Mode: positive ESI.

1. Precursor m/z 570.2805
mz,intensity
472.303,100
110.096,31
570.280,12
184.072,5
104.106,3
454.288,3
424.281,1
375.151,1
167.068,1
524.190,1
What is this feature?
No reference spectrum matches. Ranked ion formulas (unconfirmed): C28H45NO9P+ (score 0.72, explains 88%). Top candidate: [M+H]+ of C28H44NO9P. If C28H45NO9P+: peaks explained: 472.303 C28H42NO5+, 184.072 C5H15NO4P+, 110.096 C7H12N+. Mass differences fit H3PO4 to 472.303. It comes off at 320 s.

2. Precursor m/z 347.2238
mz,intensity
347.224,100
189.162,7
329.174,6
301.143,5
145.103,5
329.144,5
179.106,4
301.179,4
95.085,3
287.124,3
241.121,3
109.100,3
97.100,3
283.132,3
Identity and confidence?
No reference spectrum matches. No formula scored well. By mass alone: 109.100 C8H13+, 97.100 C7H13+, 95.085 C7H11+. It comes off at 326 s.

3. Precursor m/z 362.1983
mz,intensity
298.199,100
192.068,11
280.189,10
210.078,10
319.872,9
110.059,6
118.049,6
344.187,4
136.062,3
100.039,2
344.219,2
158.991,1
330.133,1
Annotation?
Tentative composition C17H32NO5S+. A better scan would help confirm this. Estimated probability 0.79. It comes off at 327 s.
Peak formulas, by exact mass: 344.187 C17H30NO4S+ (loss of H2O) | 298.199 C16H28NO4+ (loss of CH4OS) | 280.189 C16H26NO3+ (loss of CH6O2S) | 210.078 C7H16NO4S+ | 192.068 C7H14NO3S+ | 118.049 C4H8NO3+ | 110.059 C6H8NO+

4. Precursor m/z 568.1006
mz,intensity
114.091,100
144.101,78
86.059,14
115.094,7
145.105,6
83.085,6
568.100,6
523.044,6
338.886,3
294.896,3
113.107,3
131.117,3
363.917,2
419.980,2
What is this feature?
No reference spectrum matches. No formula scored well. By mass alone: 144.101 C7H14NO2+, 114.091 C6H12NO+, 86.059 C4H8NO+, 83.085 C6H11+. It comes off at 328 s.

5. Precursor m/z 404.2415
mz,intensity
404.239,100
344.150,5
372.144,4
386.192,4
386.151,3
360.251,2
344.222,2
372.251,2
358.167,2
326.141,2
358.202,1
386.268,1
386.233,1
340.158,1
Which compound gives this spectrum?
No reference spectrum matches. No formula scored well. Mass differences fit CO2 to 360.251. It comes off at 332 s.

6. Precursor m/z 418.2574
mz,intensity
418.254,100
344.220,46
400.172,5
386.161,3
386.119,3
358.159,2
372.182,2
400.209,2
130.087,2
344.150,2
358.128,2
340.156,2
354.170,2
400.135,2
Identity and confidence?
Likely formula C24H35NO5 ([M+H]+, ion C24H36NO5+). Estimated probability 0.84. It comes off at 336 s.
Peak formulas, by exact mass: 418.254 C24H36NO5+ (precursor) | 344.220 C21H30NO3+ (loss of C3H6O2)

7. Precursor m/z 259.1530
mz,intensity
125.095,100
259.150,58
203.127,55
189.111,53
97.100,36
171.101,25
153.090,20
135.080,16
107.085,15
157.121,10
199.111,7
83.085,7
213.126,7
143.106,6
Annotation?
Likely formula C13H22O5 ([M+H]+, ion C13H23O5+). Estimated probability 0.70. It comes off at 339 s.
Peak formulas, by exact mass: 259.150 C13H23O5+ (precursor) | 203.127 C10H19O4+ (loss of C3H4O) | 189.111 C9H17O4+ (loss of C4H6O) | 171.101 C9H15O3+ (loss of C4H8O2) | 157.121 C9H17O2+ | 153.090 C9H13O2+ | 143.106 C8H15O2+ | 135.080 C9H11O+ | 125.095 C8H13O+ | 107.085 C8H11+ | 97.100 C7H13+ | 83.085 C6H11+

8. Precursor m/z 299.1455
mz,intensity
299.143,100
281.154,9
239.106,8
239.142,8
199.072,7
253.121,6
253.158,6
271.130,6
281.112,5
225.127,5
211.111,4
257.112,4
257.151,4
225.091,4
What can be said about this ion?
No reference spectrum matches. No formula scored well. It comes off at 339 s.

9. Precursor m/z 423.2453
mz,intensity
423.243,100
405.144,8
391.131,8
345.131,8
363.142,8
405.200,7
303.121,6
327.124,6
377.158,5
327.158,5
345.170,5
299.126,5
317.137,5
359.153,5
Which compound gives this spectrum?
Ion formula C20H36N2NaO6+; adduct and structure open. Another ion of the same compound would help confirm this. It comes off at 339 s.

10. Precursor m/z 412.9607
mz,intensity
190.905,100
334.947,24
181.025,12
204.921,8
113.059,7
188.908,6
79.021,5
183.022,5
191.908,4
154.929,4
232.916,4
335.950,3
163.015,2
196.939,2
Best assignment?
Likely inorganic or metal-containing ion. Estimated probability 0.80. It comes off at 340 s.

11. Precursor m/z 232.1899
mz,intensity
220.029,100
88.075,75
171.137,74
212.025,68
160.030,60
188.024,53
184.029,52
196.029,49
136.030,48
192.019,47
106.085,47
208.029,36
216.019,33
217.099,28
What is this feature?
Likely formula C12H25NO3 ([M+H]+, ion C12H26NO3+). It comes off at 343 s.

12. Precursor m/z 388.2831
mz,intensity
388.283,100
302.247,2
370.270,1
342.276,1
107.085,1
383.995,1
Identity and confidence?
Ion formula C24H38NO3+; adduct and structure open. It comes off at 344 s.

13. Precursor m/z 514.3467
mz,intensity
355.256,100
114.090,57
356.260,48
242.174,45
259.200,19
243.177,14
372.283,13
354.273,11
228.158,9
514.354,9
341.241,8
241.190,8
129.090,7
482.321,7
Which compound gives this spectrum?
[M+H]+ of C26H47N3O7, probably COC(=O)CCCCCNC(=O)CCCCCNC(=O)CCCCCNC(=O)CCCCC(=O)OC. Likely class: Fatty Acyls. Estimated probability 0.73. It comes off at 347 s.
Peak formulas, by exact mass: 372.283 C19H38N3O4+ | 355.256 C19H35N2O4+ | 354.273 C19H36N3O3+ | 341.241 C18H33N2O4+ | 259.200 C13H27N2O3+ | 242.174 C13H24NO3+ | 241.190 C13H25N2O2+ | 228.158 C12H22NO3+ | 129.090 C7H13O2+ | 114.090 C6H12NO+
Structure candidates for C26H47N3O7 [M+H]+, most likely first: COC(=O)CCCCCNC(=O)CCCCCNC(=O)CCCCCNC(=O)CCCCC(=O)OC (73%) | other (27%)

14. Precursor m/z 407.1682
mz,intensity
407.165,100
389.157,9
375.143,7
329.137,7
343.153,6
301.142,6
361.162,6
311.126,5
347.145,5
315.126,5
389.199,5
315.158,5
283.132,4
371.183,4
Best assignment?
Ion formula C21H27O8+; adduct and structure open. It comes off at 350 s.

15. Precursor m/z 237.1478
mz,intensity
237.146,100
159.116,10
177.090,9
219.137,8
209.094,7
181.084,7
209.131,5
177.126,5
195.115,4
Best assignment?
Likely formula C14H20O3 ([M+H]+, ion C14H21O3+). Estimated probability 0.88. It comes off at 351 s.
Peak formulas, by exact mass: 237.146 C14H21O3+ (precursor) | 219.137 C14H19O2+ (loss of H2O) | 181.084 C10H13O3+ (loss of C4H8) | 177.126 C12H17O+ (loss of C2H4O2) | 177.090 C11H13O2+ (loss of C3H8O) | 159.116 C12H15+ (loss of C2H6O3)

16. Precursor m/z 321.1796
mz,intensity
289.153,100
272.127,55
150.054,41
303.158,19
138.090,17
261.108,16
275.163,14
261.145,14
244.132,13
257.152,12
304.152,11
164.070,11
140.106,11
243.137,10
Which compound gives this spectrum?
Tentative composition C17H25N2O4+. Estimated probability 0.59. It comes off at 354 s.
Peak formulas, by exact mass: 304.152 C17H22NO4+ (loss of NH3) | 289.153 C16H21N2O3+ (loss of CH4O) | 272.127 C16H18NO3+ (loss of CH7NO) | 244.132 C15H18NO2+ (loss of C2H7NO2) | 164.070 C9H10NO2+ | 150.054 C8H8NO2+ | 140.106 C8H14NO+ | 138.090 C8H12NO+

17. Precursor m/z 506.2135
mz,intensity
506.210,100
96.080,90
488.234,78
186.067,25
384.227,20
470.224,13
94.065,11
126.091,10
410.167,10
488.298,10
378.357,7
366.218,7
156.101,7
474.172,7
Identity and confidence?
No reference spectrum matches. No formula scored well. By mass alone: 156.101 C8H14NO2+, 96.080 C6H10N+, 94.065 C6H8N+. It comes off at 355 s.

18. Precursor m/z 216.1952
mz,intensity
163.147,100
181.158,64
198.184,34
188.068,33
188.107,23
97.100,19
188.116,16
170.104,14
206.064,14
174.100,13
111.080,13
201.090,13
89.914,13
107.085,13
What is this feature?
Ion formula C12H26NO2+; adduct and structure open. A better scan would help confirm this. Estimated probability 0.98. It comes off at 357 s.
Peak formulas, by exact mass: 198.184 C12H24NO+ (loss of H2O) | 181.158 C12H21O+ (loss of H2O + NH3) | 163.147 C12H19+ (loss of 2 H2O + NH3) | 111.080 C7H11O+ | 107.085 C8H11+ | 97.100 C7H13+

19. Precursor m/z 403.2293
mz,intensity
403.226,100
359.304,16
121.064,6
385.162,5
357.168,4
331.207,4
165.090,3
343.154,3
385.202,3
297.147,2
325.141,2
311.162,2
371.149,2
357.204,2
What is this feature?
Ion formula C18H36NaO8+; adduct and structure open. A better scan would help confirm this. It comes off at 359 s.

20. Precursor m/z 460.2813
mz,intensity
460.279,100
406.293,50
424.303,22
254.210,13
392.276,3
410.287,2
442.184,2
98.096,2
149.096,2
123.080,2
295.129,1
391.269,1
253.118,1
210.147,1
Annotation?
Tentative composition C20H43O11+. What was isolated is the M+1 isotope of that ion. It comes off at 361 s.

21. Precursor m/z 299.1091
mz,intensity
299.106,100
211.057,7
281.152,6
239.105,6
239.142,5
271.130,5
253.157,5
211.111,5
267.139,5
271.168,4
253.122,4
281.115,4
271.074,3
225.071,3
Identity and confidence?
Probably not a sample metabolite as such: calcium adduct ion, CaC12H23N2O2S+. Estimated probability 0.54. It comes off at 363 s.

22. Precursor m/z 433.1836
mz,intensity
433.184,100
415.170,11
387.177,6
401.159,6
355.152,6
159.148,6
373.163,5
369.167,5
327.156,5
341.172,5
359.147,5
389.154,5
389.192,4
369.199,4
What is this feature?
Ion formula C23H29O8+; adduct and structure open. Estimated probability 1.00. It comes off at 363 s.
Peak formulas, by exact mass: 433.184 C23H29O8+ (precursor) | 389.192 C22H29O6+ (loss of CO2) | 387.177 C22H27O6+ (loss of CH2O2) | 369.167 C22H25O5+ (loss of CH2O2 + H2O) | 359.147 C20H23O6+ (loss of C3H6O2) | 355.152 C21H23O5+ (loss of C2H6O3) | 341.172 C21H25O4+ (loss of C2H4O4) | 327.156 C20H23O4+

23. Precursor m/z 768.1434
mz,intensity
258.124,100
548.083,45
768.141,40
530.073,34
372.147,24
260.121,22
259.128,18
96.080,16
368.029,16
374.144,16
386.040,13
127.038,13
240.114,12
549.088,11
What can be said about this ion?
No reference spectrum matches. No formula scored well. By mass alone: 127.038 C6H7O3+, 96.080 C6H10N+. It comes off at 365 s.

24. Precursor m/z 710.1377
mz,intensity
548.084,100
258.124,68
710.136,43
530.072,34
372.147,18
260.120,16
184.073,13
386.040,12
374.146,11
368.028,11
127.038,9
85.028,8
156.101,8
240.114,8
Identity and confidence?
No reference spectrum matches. No formula scored well. Mass differences fit C6H10O5 to 548.084, C6H12O6 to 530.072. By mass alone: 127.038 C6H7O3+, 85.028 C4H5O2+. It comes off at 367 s.

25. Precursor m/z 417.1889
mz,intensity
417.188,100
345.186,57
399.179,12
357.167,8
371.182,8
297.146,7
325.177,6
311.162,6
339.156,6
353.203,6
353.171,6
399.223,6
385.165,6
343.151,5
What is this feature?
Tentative composition C23H29O7+. It comes off at 368 s.

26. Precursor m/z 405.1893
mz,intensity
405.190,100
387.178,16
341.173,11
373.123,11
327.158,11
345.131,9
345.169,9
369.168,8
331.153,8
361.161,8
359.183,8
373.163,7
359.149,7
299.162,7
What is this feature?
Likely formula C22H28O7 ([M+H]+, ion C22H29O7+). It comes off at 368 s.

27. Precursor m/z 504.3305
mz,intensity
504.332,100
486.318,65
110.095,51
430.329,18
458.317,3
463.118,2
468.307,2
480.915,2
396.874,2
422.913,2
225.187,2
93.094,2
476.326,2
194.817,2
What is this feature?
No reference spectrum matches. Ranked ion formulas (unconfirmed): C29H46NO6+ (score 0.91, explains 51%). Top candidate: [M+H]+ of C29H45NO6. If C29H46NO6+: peaks explained: 486.318 C29H44NO5+, 430.329 C27H44NO3+, 110.095 C7H12N+. Mass differences fit H2O to 486.318, C2H2O3 to 430.329. It comes off at 370 s.

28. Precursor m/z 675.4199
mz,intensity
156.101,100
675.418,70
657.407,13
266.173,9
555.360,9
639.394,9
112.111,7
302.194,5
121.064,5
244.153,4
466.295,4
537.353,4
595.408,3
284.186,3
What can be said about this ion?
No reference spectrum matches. Ranked ion formulas (unconfirmed): C37H59N2O9+ (score 0.44, explains 88%). Mass differences fit H2O to 657.407. By mass alone: 156.101 C8H14NO2+, 112.111 C7H14N+. It comes off at 370 s.

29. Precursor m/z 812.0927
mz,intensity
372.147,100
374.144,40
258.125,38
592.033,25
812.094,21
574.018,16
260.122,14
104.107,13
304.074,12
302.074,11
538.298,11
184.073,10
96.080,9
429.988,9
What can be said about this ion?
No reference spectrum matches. No formula scored well. By mass alone: 96.080 C6H10N+. It comes off at 370 s.

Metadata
Source given for the study: environmental samples
Acquired on: LTQ Orbitrap Elite
Material: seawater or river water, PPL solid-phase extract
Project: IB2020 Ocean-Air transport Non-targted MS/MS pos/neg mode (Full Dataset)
